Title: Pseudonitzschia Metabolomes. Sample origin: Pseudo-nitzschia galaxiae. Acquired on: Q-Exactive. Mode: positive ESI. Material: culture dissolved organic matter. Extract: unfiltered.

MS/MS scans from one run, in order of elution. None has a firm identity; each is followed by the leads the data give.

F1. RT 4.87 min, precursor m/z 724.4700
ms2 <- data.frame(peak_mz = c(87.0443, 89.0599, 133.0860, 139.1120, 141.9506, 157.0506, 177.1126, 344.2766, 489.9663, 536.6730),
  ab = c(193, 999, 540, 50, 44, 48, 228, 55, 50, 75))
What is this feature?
Ion formula probably C32H70NO16+.
Peaks:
- 177.1126 C8H17O4+
- 157.0506 C7H9O4+
- 139.1120 C9H15O+
- 133.0860 C6H13O3+
- 89.0599 C4H9O2+
- 87.0443 C4H7O2+
Candidates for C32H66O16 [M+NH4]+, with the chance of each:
- 0.11 OCCOCCOCCOCCOCCOCCOCCOCCCCOCCOCCOCCOCCOCCOCCOCCO (in silico)
- 0.04 CCOCCOCCOCCOCCOCCOCCOCCOCCOCCOCCOCCOCCOCCOCCOCCO
- 0.85 not listed

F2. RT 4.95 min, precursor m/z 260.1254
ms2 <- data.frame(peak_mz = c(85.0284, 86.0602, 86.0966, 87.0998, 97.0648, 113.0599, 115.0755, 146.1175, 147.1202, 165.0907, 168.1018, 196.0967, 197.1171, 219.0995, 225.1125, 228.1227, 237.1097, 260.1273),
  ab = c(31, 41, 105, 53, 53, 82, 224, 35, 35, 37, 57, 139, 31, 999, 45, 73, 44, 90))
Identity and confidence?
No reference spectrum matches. No confident formula. Small ions: 115.0755 C6H11O2+, 113.0599 C6H9O2+, 97.0648 C6H9O+, 86.0966 C5H12N+.

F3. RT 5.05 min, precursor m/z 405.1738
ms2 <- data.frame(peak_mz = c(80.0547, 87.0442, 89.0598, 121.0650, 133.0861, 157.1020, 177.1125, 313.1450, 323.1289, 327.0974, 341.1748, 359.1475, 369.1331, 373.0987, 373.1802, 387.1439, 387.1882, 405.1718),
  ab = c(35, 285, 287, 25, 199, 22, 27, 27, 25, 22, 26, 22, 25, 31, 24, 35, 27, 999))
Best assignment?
Ion formula probably C16H30NaO10+. Another ion of the same compound would help confirm this.
Peaks:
- 405.1718 C16H30NaO10+ (precursor)
- 177.1125 C8H17O4+
- 157.1020 C12H13+
- 133.0861 C6H13O3+
- 121.0650 C8H9O+
- 89.0598 C4H9O2+
- 87.0442 C4H7O2+

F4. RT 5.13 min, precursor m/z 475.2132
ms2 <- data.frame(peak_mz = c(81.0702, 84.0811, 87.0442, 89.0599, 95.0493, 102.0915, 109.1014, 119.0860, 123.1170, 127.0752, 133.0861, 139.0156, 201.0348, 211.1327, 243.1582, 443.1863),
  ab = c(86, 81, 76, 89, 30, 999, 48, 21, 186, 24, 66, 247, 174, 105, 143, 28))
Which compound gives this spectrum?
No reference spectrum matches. No confident formula. Small ions: 133.0861 C6H13O3+, 123.1170 C9H15+, 102.0915 C5H12NO+, 89.0599 C4H9O2+, 87.0442 C4H7O2+, 84.0811 C5H10N+, 81.0702 C6H9+.

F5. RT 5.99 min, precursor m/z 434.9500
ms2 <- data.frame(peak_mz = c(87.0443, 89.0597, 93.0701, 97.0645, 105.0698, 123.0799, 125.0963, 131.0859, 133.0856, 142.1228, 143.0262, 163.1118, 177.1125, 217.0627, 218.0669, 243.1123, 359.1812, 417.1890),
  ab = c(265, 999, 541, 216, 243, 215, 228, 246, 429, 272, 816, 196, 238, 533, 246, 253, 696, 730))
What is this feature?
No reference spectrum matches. No confident formula. Small ions: 163.1118 C11H15O+, 142.1228 C8H16NO+, 133.0856 C6H13O3+, 131.0859 C10H11+, 125.0963 C8H13O+, 105.0698 C8H9+, 97.0645 C6H9O+, 93.0701 C7H9+, 89.0597 C4H9O2+, 87.0443 C4H7O2+.

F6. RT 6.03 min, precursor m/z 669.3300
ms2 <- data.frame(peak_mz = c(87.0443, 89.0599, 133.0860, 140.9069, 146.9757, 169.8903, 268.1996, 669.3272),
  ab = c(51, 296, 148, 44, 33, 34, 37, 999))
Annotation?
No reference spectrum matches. No confident formula. Small ions: 133.0860 C6H13O3+, 89.0599 C4H9O2+, 87.0443 C4H7O2+.

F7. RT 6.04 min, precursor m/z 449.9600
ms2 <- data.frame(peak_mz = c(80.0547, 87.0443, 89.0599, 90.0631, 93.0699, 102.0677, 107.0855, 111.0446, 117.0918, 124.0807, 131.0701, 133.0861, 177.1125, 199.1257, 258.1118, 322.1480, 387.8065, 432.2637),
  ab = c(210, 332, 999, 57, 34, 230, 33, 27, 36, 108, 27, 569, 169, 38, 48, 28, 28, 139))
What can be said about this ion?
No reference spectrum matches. No confident formula. Small ions: 133.0861 C6H13O3+, 89.0599 C4H9O2+, 87.0443 C4H7O2+.

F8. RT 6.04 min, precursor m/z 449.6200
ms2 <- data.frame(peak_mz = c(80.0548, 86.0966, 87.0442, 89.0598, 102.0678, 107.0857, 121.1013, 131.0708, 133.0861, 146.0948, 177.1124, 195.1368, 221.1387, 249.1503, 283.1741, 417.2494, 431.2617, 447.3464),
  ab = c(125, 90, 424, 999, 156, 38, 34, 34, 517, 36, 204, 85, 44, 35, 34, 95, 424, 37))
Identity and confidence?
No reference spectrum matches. No confident formula. Small ions: 133.0861 C6H13O3+, 89.0598 C4H9O2+, 87.0442 C4H7O2+, 86.0966 C5H12N+.

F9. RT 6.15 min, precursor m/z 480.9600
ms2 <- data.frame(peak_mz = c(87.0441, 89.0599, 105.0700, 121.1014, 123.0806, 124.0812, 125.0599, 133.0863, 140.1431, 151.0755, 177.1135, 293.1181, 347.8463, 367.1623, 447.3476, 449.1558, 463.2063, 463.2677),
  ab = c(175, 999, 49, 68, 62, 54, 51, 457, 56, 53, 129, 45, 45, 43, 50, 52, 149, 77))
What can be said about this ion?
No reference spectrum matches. No confident formula. Small ions: 140.1431 C9H18N+, 133.0863 C6H13O3+, 125.0599 C7H9O2+, 123.0806 C8H11O+, 121.1014 C9H13+, 89.0599 C4H9O2+, 87.0441 C4H7O2+.

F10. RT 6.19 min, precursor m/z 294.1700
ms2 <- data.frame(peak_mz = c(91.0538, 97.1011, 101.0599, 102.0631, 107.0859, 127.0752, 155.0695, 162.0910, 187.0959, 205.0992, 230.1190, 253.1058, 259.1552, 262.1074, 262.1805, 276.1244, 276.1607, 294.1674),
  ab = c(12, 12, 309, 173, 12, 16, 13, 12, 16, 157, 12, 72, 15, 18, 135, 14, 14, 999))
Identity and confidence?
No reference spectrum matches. No confident formula. Small ions: 127.0752 C7H11O2+, 101.0599 C5H9O2+.

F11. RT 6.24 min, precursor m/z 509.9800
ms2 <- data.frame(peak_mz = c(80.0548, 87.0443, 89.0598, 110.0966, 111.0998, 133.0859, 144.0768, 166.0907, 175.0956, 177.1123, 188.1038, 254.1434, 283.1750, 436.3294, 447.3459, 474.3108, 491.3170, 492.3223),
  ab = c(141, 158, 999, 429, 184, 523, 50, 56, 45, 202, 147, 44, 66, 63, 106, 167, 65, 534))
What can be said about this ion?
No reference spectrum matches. No confident formula. Small ions: 133.0859 C6H13O3+, 110.0966 C7H12N+, 89.0598 C4H9O2+, 87.0443 C4H7O2+.

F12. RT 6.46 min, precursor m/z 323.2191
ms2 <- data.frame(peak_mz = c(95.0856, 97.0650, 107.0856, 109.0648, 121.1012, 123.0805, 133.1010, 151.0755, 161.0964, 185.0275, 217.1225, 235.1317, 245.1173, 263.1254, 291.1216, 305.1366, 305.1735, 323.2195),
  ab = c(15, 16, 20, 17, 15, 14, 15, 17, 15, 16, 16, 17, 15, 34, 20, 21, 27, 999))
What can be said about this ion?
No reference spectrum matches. No confident formula. Small ions: 123.0805 C8H11O+, 121.1012 C9H13+, 109.0648 C7H9O+, 107.0856 C8H11+, 97.0650 C6H9O+, 95.0856 C7H11+.

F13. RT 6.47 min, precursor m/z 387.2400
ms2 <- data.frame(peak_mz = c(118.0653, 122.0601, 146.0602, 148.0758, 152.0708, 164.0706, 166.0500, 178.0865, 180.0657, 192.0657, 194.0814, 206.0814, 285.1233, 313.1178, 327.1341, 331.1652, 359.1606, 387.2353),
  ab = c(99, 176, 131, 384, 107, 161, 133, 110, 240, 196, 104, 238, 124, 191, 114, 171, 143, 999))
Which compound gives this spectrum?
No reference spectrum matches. No confident formula. Small ions: 152.0708 C8H10NO2+, 122.0601 C7H8NO+, 118.0653 C8H8N+.

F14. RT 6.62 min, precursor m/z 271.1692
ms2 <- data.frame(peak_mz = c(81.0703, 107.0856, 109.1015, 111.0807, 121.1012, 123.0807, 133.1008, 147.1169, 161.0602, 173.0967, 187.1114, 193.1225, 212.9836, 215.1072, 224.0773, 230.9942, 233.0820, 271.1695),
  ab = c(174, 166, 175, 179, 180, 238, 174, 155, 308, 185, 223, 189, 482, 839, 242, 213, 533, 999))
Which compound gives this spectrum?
Ion formula probably C18H23O2+.
Peaks:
- 271.1695 C18H23O2+ (precursor)
- 215.1072 C14H15O2+
- 193.1225 C12H17O2+
- 187.1114 C13H15O+
- 173.0967 C12H13O+
- 161.0602 C10H9O2+
- 147.1169 C11H15+
- 133.1008 C10H13+
- 123.0807 C8H11O+
- 121.1012 C9H13+
- 111.0807 C7H11O+
- 109.1015 C8H13+
- 107.0856 C8H11+
- 81.0703 C6H9+

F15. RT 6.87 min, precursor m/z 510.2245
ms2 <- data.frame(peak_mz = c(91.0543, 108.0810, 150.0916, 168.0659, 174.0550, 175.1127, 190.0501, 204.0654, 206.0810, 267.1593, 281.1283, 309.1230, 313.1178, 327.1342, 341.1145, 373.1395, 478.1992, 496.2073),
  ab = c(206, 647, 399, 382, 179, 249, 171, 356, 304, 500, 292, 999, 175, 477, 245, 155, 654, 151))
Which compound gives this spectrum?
Ion formula probably C27H32N3O7+.
Peaks:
- 496.2073 C26H30N3O7+
- 478.1992 C26H28N3O6+
- 373.1395 C19H21N2O6+
- 341.1145 C18H17N2O5+
- 327.1342 C18H19N2O4+
- 313.1178 C17H17N2O4+
- 309.1230 C18H17N2O3+
- 281.1283 C17H17N2O2+
- 267.1593 C15H23O4+
- 206.0810 C11H12NO3+
- 204.0654 C11H10NO3+
- 190.0501 C10H8NO3+
- 175.1127 C12H15O+
- 174.0550 C10H8NO2+
- 168.0659 C8H10NO3+
- 150.0916 C9H12NO+
- 108.0810 C7H10N+
- 91.0543 C7H7+

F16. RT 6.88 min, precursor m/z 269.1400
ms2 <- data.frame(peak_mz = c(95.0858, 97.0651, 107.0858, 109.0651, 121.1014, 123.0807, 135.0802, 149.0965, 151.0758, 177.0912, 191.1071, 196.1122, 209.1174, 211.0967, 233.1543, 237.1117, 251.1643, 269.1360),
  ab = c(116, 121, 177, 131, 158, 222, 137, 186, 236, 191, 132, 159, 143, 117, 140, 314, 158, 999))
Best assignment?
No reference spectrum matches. No confident formula. Small ions: 151.0758 C9H11O2+, 149.0965 C10H13O+, 135.0802 C9H11O+, 123.0807 C8H11O+, 121.1014 C9H13+, 109.0651 C7H9O+, 107.0858 C8H11+, 97.0651 C6H9O+, 95.0858 C7H11+.

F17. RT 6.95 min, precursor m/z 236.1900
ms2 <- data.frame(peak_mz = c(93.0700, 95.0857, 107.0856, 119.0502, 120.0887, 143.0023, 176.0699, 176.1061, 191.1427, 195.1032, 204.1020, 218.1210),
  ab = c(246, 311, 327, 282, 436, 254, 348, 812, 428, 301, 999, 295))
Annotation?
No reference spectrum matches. No confident formula.

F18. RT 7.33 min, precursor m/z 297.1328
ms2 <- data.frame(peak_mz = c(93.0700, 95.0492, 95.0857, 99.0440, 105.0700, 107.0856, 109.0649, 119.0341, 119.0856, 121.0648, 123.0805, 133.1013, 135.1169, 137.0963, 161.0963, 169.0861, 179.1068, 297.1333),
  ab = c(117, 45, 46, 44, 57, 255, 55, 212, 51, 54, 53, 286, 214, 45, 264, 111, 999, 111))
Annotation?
Ion C15H21O6+, likely [M+H]+ of C15H20O6; structure open.
Peaks:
- 297.1333 C15H21O6+ (precursor)
- 179.1068 C11H15O2+
- 169.0861 C9H13O3+
- 161.0963 C11H13O+
- 137.0963 C9H13O+
- 135.1169 C10H15+
- 133.1013 C10H13+
- 123.0805 C8H11O+
- 121.0648 C8H9O+
- 119.0856 C9H11+
- 119.0341 C4H7O4+
- 109.0649 C7H9O+
- 107.0856 C8H11+
- 105.0700 C8H9+
- 99.0440 C5H7O2+
- 95.0857 C7H11+
- 95.0492 C6H7O+
- 93.0700 C7H9+

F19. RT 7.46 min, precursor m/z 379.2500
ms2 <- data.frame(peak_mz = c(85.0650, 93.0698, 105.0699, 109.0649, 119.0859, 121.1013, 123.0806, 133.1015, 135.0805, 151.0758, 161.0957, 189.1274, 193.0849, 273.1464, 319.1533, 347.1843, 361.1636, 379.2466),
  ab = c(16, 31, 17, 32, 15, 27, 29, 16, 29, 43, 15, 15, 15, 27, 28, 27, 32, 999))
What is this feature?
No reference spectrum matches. No confident formula. Small ions: 151.0758 C9H11O2+, 135.0805 C9H11O+, 133.1015 C10H13+, 123.0806 C8H11O+, 121.1013 C9H13+, 119.0859 C9H11+, 109.0649 C7H9O+, 105.0699 C8H9+, 93.0698 C7H9+, 85.0650 C5H9O+.

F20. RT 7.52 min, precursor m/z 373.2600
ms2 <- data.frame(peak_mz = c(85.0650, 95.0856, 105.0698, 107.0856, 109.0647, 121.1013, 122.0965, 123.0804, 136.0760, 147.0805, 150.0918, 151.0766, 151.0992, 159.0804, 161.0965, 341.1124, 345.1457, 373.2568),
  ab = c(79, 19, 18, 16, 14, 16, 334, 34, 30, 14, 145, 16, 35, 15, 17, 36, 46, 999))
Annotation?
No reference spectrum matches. Formula candidates: C21H33N4O2+ (79% of fragment height). Small ions: 150.0918 C9H12NO+, 136.0760 C8H10NO+, 123.0804 C8H11O+, 122.0965 C8H12N+, 105.0698 C8H9+, 95.0856 C7H11+, 85.0650 C5H9O+.

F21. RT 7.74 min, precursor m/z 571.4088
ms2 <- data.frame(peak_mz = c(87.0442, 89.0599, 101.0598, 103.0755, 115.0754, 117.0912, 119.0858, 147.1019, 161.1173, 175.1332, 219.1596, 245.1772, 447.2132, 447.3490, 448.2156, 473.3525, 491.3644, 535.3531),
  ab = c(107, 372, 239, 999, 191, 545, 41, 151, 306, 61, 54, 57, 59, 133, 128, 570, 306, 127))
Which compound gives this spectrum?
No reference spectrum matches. No confident formula. Small ions: 161.1173 C8H17O3+, 147.1019 C7H15O3+, 117.0912 C6H13O2+, 115.0754 C6H11O2+, 103.0755 C5H11O2+, 101.0598 C5H9O2+, 89.0599 C4H9O2+, 87.0442 C4H7O2+.

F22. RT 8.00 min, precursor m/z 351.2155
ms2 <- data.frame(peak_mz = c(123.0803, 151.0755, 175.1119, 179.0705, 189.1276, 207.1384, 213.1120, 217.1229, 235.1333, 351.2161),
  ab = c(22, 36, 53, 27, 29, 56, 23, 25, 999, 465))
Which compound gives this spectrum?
Ion C20H31O5+, likely [M+H]+ of C20H30O5; structure open.
Peaks:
- 351.2161 C20H31O5+ (precursor)
- 235.1333 C14H19O3+
- 207.1384 C13H19O2+
- 175.1119 C12H15O+

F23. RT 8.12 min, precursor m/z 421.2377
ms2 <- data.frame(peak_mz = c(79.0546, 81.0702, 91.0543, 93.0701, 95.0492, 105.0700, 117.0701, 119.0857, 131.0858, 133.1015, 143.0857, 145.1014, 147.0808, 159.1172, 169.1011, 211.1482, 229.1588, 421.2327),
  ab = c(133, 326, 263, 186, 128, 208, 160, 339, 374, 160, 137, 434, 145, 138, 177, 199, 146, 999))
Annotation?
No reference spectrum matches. No confident formula. Small ions: 169.1011 C13H13+, 159.1172 C12H15+, 145.1014 C11H13+, 143.0857 C11H11+, 133.1015 C10H13+, 131.0858 C10H11+, 119.0857 C9H11+, 117.0701 C9H9+, 105.0700 C8H9+, 95.0492 C6H7O+, 93.0701 C7H9+, 91.0543 C7H7+, 81.0702 C6H9+, 79.0546 C6H7+.

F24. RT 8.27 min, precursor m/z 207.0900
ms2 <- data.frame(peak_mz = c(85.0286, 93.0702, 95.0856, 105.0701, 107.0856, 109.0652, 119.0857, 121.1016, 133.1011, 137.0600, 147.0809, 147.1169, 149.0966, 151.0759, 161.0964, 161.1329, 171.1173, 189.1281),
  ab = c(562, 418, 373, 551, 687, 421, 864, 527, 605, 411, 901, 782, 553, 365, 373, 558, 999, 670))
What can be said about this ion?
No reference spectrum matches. No confident formula. Small ions: 151.0759 C9H11O2+, 149.0966 C10H13O+, 137.0600 C8H9O2+, 133.1011 C10H13+, 105.0701 C8H9+, 95.0856 C7H11+, 85.0286 C4H5O2+.

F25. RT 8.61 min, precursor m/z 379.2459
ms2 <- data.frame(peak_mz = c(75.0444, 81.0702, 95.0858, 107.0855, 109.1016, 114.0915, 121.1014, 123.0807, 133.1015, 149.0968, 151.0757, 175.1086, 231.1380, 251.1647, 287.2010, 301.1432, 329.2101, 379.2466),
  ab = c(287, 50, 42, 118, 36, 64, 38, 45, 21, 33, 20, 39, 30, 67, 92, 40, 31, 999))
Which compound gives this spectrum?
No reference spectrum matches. No confident formula. Small ions: 151.0757 C9H11O2+, 133.1015 C10H13+, 123.0807 C8H11O+, 121.1014 C9H13+, 114.0915 C6H12NO+, 109.1016 C8H13+, 107.0855 C8H11+, 95.0858 C7H11+, 81.0702 C6H9+, 75.0444 C3H7O2+.
